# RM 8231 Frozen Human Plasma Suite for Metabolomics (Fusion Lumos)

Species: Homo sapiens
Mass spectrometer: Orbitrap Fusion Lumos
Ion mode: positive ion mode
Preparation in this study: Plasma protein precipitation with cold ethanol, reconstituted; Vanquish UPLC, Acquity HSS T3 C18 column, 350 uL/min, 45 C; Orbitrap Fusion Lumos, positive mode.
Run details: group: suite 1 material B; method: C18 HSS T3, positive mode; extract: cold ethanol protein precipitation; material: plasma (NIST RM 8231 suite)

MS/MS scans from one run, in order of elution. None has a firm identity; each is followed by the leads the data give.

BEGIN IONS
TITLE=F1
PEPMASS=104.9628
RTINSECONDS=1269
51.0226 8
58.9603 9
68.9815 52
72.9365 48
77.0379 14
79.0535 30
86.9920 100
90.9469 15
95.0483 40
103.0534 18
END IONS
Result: Reads as inorganic or metal-containing ion. This scan alone may not settle the call.

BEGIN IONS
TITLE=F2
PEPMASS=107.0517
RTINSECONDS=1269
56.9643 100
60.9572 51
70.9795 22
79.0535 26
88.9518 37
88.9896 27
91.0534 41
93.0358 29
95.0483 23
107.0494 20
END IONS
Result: Ion formula probably C4H11OS+. This spectrum alone may not be enough to confirm it. Some main peaks are unassigned, so the spectrum may be mixed.

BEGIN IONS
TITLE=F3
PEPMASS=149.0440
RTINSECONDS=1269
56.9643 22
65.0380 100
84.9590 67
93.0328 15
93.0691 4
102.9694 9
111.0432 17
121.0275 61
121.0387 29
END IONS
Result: Ion formula probably C5H9O5+. This spectrum alone may not be enough to confirm it. Some main peaks are unassigned, so the spectrum may be mixed.
